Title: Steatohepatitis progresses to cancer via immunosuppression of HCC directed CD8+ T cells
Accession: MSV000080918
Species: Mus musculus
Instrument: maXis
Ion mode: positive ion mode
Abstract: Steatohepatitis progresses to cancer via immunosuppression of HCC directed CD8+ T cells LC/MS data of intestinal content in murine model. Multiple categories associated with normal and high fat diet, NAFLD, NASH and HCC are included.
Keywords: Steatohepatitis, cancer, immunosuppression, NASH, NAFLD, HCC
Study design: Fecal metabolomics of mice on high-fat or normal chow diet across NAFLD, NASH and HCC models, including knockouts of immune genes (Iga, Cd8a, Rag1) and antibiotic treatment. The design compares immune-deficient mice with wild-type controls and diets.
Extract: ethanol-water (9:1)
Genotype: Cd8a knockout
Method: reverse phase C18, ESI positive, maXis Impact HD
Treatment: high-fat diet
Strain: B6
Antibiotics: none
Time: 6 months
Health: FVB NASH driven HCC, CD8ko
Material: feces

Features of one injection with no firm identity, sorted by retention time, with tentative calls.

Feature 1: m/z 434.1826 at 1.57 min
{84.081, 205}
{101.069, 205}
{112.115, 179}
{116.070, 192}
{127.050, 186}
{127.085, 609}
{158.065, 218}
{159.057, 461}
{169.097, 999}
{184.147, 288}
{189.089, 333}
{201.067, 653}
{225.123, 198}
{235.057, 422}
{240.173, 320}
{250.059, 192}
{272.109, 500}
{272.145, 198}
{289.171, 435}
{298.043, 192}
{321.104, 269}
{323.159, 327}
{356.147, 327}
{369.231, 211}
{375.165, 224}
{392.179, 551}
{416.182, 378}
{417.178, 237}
By mass alone: 116.070 C5H10NO2+, 84.081 C5H10N+. Possible markers: 84.081 (lysine or pipecolate immonium).

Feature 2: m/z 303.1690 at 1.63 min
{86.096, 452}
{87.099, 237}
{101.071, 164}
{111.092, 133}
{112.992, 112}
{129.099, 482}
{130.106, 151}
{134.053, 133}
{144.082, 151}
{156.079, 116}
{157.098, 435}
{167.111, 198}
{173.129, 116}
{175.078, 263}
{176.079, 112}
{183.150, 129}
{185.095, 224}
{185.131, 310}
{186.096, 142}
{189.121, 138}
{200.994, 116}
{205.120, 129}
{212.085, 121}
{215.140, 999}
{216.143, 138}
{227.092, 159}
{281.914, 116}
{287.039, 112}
By mass alone: 111.092 C6H11N2+, 101.071 C4H9N2O+, 86.096 C5H12N+. Possible markers: 86.096 (leucine or isoleucine immonium).

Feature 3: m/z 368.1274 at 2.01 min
{86.097, 190} C5H12N+
{110.071, 354} C5H8N3+
{120.081, 455} C8H10N+
{136.075, 179} C8H10NO+
{140.072, 153} C7H10NO2+
{155.082, 362} C7H11N2O2+
{170.068, 157}
{174.060, 373}
{175.086, 171} C10H11N2O+
{175.118, 171}
{187.108, 209} C8H15N2O3+
{189.071, 205}
{208.114, 168}
{209.092, 272} C10H13N2O3+
{219.154, 209}
{229.152, 235}
{237.125, 242}
{249.134, 231}
{253.108, 257}
{254.152, 198} C12H20N3O3+
{277.157, 384} C15H21N2O3+
{307.121, 440}
{308.119, 157}
{309.097, 168}
{324.140, 999} C15H22N3O3S+
{325.138, 291}
{359.325, 179}
{366.213, 622}
Likely formula C16H21N3O5S ([M+H]+, ion C16H22N3O5S+). Likely class: Carboxylic acids and derivatives. A better scan would help confirm this. Estimated probability 0.91.
Ranked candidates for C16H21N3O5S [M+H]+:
CC1(C)SC(C(NC(=O)C(N)c2ccccc2)C(=O)O)NC1C(=O)O 46%
something else 54%
